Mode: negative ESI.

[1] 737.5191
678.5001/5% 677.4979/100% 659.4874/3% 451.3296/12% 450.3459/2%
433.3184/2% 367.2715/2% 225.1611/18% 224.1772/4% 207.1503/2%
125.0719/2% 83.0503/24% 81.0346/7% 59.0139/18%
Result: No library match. Formula: undetermined. Mass differences fit C2H4O2 to 677.4979. Fragments with one fitting formula: 83.0503 C5H7O-, 81.0346 C5H5O-, 59.0139 C2H3O2-. Energy setting: 27.5.

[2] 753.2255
753.2244/86% [precursor] 162.0191/25% 161.0459/26% [C6H9O5-] 151.0399/100% [C8H7O3-] 133.0294/60% [C8H5O2-]
125.0245/34% [C6H5O3-] 123.0452/55% [C7H7O2-] 113.0244/40% [C5H5O3-] 107.0502/85% [C7H7O-] 101.0244/43% [C4H5O3-]
89.0244/38% [C3H5O3-] 85.0295/36% [C4H5O2-] 71.0137/74% [C3H3O2-] 59.0139/54% [C2H3O2-]
Result: Best ion formula, uncertain: C34H41O19-. Estimated probability 0.80. Energy setting: 27.5.

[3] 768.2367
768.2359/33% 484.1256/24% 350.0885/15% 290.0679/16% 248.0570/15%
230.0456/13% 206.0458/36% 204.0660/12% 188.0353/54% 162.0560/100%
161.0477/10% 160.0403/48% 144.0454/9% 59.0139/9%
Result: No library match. Formula: undetermined. Fragments with one fitting formula: 59.0139 C2H3O2-. Energy setting: 27.5.

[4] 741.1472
741.1492/5% [precursor] 357.0616/6% [C18H13O8-] 225.0556/2% 181.0661/3% 165.0193/35% [C8H5O4-]
121.0295/100% [C7H5O2-] 77.0397/3% 61.9884/7%
Result: [M-H]- of C38H30O16; best candidate, uncertain: O=C(O)c1ccc(C(=O)OCCOC(=O)c2ccc(C(=O)OCCOC(=O)c3ccc(C(=O)OCCOC(=O)c4ccc(C(=O)O)cc4)cc3)cc2)cc1. Estimated probability 0.56. Energy setting: 27.5.
Possible structures for C38H30O16 [M-H]- (probability): O=C(O)c1ccc(C(=O)OCCOC(=O)c2ccc(C(=O)OCCOC(=O)c3ccc(C(=O)OCCOC(=O)c4ccc(C(=O)O)cc4)cc3)cc2)cc1, p=56% | O=C(O)c1cccc(C(=O)OCCOC(=O)c2cccc(C(=O)OCCOC(=O)c3cccc(C(=O)OCCOC(=O)c4cccc(C(=O)O)c4)c3)c2)c1 (in silico), p=3% | not listed, p=41%

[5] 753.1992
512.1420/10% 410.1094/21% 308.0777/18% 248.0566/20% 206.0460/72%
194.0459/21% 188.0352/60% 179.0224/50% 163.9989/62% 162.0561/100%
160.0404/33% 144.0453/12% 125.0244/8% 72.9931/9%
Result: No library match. Tentative formulas, best first: C32H37N2O19- 0.82. Top candidate: [M-H]- of C32H38N2O19. If C32H37N2O19-: main product ions: 512.1420 C22H26NO13-, 410.1094 C18H20NO10-, 308.0777 C14H14NO7-, 248.0566 C12H10NO5-, 206.0460 C10H8NO4-, 194.0459 C9H8NO4-, 188.0352 C10H6NO3-, 162.0561 C9H8NO2-, 160.0404 C9H6NO2-, 144.0453 C9H6NO-, 125.0244 C6H5O3-, 72.9931 C2HO3-. Energy setting: 27.5.

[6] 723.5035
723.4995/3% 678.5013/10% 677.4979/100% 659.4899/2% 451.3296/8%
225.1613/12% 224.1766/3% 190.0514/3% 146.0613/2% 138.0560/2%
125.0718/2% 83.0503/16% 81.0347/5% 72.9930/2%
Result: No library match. Formula: undetermined. Mass differences fit CH2O2 to 677.4979. Fragments with one fitting formula: 83.0503 C5H7O-. Energy setting: 27.5.

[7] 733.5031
436.2573/1% 435.2520/34% [C21H40O7P-] 423.2507/1% 281.2477/2% 255.2336/5%
171.0064/3% 152.9958/100% [C3H6O5P-] 150.9802/1% 96.9694/6% [H2O4P-] 78.9590/55% [O3P-]
Result: Best ion formula, uncertain: C39H74O10P-. Class: Glycerophospholipids. Estimated probability 0.68. Energy setting: 27.5.

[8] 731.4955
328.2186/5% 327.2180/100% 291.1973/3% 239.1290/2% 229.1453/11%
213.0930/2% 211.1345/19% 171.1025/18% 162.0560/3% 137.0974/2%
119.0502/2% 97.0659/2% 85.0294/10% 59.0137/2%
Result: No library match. Formula: undetermined. Fragments with one fitting formula: 171.1025 C9H15O3-, 85.0294 C4H5O2-. Energy setting: 27.5.

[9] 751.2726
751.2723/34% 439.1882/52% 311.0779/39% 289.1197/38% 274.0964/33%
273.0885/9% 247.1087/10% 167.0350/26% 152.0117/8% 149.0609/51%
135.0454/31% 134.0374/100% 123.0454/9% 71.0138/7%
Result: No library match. Tentative formulas, best first: C38H43N2O14- 0.11. Fragments with one fitting formula: 123.0454 C7H7O2-, 71.0138 C3H3O2-. Energy setting: 27.5.

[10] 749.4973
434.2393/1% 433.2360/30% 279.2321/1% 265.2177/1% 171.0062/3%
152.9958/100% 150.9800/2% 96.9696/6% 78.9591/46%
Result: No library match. Tentative formulas, best first: C39H74O11P- 0.89. Top candidate: [M-H]- of C39H75O11P. If C39H74O11P-: peaks explained: 433.2360 C21H38O7P-, 152.9958 C3H6O5P-, 96.9696 H2O4P-, 78.9591 O3P-. Energy setting: 27.5.

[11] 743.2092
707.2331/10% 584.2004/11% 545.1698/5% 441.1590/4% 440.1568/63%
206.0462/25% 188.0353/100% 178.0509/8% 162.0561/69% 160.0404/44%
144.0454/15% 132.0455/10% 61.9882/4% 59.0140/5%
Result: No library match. Formula: undetermined. Mass differences fit HCl to 707.2331. Fragments with one fitting formula: 59.0140 C2H3O2-. Energy setting: 27.5.

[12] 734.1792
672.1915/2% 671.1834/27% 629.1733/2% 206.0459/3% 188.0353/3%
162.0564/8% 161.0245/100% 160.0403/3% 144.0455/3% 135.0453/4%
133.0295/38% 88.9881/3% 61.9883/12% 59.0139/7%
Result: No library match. Tentative formulas, best first: C29H36NO21- 0.83. If C29H36NO21-: fragment formulas: 162.0564 C9H8NO2-, 161.0245 C9H5O3-, 135.0453 C8H7O2-, 133.0295 C8H5O2-, 59.0139 C2H3O2-. Energy setting: 27.5.

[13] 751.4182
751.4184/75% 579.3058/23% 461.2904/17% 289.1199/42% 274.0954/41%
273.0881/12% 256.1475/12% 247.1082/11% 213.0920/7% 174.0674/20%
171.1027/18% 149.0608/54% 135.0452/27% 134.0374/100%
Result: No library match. Formula: undetermined. Fragments with one fitting formula: 171.1027 C9H15O3-. Energy setting: 27.5.

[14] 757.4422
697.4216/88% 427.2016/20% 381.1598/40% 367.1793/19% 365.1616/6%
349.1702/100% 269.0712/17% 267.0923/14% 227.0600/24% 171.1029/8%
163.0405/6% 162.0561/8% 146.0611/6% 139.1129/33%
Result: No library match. Formula: undetermined. Mass differences fit C2H4O2 to 697.4216. Fragments with one fitting formula: 171.1029 C9H15O3-, 139.1129 C9H15O-. Energy setting: 27.5.

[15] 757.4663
446.2402/2% 445.2365/42% [C22H38O7P-] 311.1698/1% 278.2204/4% 277.2174/100% [C18H29O2-]
185.0224/4% [C4H10O6P-] 167.0114/6% [C4H8O5P-] 110.9853/8% [CH4O4P-] 78.9591/11% [O3P-]
Result: Probably PA 35:4;O, C38H67O9P, as [M+CH3COO]-. Estimated probability 0.72. Energy setting: 27.5.

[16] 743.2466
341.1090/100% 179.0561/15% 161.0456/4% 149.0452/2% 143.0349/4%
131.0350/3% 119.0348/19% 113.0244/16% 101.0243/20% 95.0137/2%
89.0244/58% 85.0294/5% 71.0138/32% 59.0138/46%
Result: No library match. Tentative formulas, best first: C27H43N4O20- 0.11; C39H39N2O13- 0.10. Fragments with one fitting formula: 119.0348 C4H7O4-, 113.0244 C5H5O3-, 101.0243 C4H5O3-, 89.0244 C3H5O3-, 85.0294 C4H5O2-, 71.0138 C3H3O2-, 59.0138 C2H3O2-. Often a marker: 113.0244 (hexuronic acid or hexose fragment), 89.0244 (lactate); isomers are possible. Energy setting: 27.5.

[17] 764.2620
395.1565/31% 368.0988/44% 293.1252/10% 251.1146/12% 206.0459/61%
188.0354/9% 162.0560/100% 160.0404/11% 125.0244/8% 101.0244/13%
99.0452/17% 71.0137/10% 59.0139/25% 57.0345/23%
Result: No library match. Formula: undetermined. Fragments with one fitting formula: 125.0244 C6H5O3-, 101.0244 C4H5O3-, 99.0452 C5H7O2-, 71.0137 C3H3O2-, 59.0139 C2H3O2-, 57.0345 C3H5O-. Energy setting: 27.5.

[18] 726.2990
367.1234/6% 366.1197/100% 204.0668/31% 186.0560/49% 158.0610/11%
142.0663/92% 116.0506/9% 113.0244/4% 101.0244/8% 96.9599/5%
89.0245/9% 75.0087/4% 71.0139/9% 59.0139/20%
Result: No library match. Tentative formulas, best first: C34H48NO16- 0.44; C35H52NO11S2- 0.11. Fragments with one fitting formula: 142.0663 C10H8N-, 116.0506 C8H6N-, 101.0244 C4H5O3-, 89.0245 C3H5O3-, 71.0139 C3H3O2-, 59.0139 C2H3O2-. Energy setting: 27.5.

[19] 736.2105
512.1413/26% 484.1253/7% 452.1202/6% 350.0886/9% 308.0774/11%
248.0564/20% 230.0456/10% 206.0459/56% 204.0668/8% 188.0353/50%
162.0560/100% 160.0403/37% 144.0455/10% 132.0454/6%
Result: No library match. Tentative formulas, best first: C33H38NO18- 0.29; C44H35NO8P- 0.09. Energy setting: 27.5.

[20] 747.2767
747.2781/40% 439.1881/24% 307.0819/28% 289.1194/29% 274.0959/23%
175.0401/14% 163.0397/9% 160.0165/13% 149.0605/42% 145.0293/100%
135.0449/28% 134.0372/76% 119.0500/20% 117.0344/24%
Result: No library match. Tentative formulas, best first: C39H43N2O13- 0.30. Energy setting: 27.5.

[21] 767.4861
450.2716/2% 449.2680/34% [C22H42O7P-] 282.2526/5% 281.2487/100% [C18H33O2-] 185.0220/3%
167.0115/4% [C4H8O5P-] 110.9853/4% [CH4O4P-] 78.9591/6% [O3P-]
Result: Best ion formula, uncertain: C42H72O10P-. Energy setting: 27.5.

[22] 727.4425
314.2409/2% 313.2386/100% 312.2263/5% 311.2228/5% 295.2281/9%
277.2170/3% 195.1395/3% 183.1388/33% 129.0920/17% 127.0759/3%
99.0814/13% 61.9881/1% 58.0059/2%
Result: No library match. Formula: undetermined. Fragments with one fitting formula: 129.0920 C7H13O2-, 99.0814 C6H11O-. Energy setting: 27.5.

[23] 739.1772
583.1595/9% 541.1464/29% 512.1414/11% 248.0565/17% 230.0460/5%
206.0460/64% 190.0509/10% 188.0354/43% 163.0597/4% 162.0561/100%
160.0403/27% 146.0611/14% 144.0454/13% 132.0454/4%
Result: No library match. Tentative formulas, best first: C38H31N2O14- 0.28. Energy setting: 27.5.

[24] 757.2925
484.1915/15% 371.0987/100% [C16H19O10-] 249.0617/43% [C9H13O8-] 167.0173/17% 121.0295/90% [C7H5O2-]
113.0245/20% [C5H5O3-] 99.0088/10% [C4H3O3-] 93.0345/7% [C6H5O-] 87.0086/7% [C3H3O3-] 85.0294/18% [C4H5O2-]
75.0087/15% [C2H3O3-] 71.0138/15% [C3H3O2-] 61.9884/20% 59.0139/13% [C2H3O2-]
Result: Best ion formula, uncertain: C35H49O18-. Estimated probability 0.64. Energy setting: 27.5.

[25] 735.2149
735.2125/9% [precursor] 675.1944/5% [C32H35O16- loss of C2H4O2] 559.1667/5% [C24H31O15- loss of C10H8O3] 206.0461/3% 193.0508/17% [C10H9O4-]
175.0398/99% [C10H7O3-] 162.0560/6% 160.0165/100% 149.0608/2% 145.0300/3%
134.0372/23% [C8H6O2-•] 132.0217/23% 71.0137/2% 59.0137/2%
Result: Tentatively COc1cc(C=CC(=O)OCC2OC(OC3(CO)OC(CO)C(OC(C)=O)C3OC(=O)C=Cc3ccc(O)c(OC)c3)C(O)C(O)C2O)ccc1O or a related isomer (C34H40O18, [M-H]-). Class: Cinnamic acids and derivatives. Estimated probability 0.53. Energy setting: 27.5.

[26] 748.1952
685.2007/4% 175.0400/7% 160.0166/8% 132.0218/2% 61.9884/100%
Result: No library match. Tentative formulas, best first: C41H35NO11P- 0.11. Energy setting: 27.5.

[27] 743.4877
448.2558/2% 447.2522/49% [C22H40O7P-] 280.2364/4% 279.2329/100% [C18H31O2-] 185.0217/3%
167.0114/12% [C4H8O5P-] 110.9853/12% [CH4O4P-] 78.9590/13% [O3P-]
Result: Best ion formula, uncertain: C40H72O10P-. Estimated probability 0.79. Energy setting: 27.5.
Possible structures for C39H71O8P [M+HCOO]- (probability): CCCCCC=CCC=CCCCCCCCC(=O)OC(COC(=O)CCCCCCCC=CCCCCCCC)COP(=O)(O)OC, p=30% | CCCCCC=CCC=CCCCCCCCC(=O)OCC(COP(=O)(O)OC)OC(=O)CCCCCCCC=CCCCCCCC (in silico), p=4% | not listed, p=66%

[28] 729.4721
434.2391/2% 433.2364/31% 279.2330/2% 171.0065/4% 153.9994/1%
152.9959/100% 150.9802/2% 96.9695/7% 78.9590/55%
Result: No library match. Tentative formulas, best first: C39H70O10P- 0.87. Top candidate: [M-H]- of C39H71O10P. If C39H70O10P-: assigned ions: 433.2364 C21H38O7P-, 152.9959 C3H6O5P-, 96.9695 H2O4P-, 78.9590 O3P-. Energy setting: 27.5.

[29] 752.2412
752.2408/18% [precursor] 417.1400/26% [C18H25O11-] 334.0931/14% [C16H16NO7-] 283.1034/13% [C10H19O9-] 190.0511/76% [C10H8NO3-]
172.0404/25% [C10H6NO2-] 162.0563/16% [C9H8NO2-] 146.0612/100% [C9H8NO-] 144.0454/41% [C9H6NO-] 123.0452/10% [C7H7O2-]
116.0506/12% [C8H6N-] 89.0244/13% [C3H5O3-] 71.0139/12% [C3H3O2-] 59.0140/14% [C2H3O2-]
Result: Best ion formula, uncertain: C34H42NO18-. Estimated probability 0.55. Energy setting: 27.5.

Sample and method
Study organism: Zea mays
MS platform: Q Exactive
Dataset: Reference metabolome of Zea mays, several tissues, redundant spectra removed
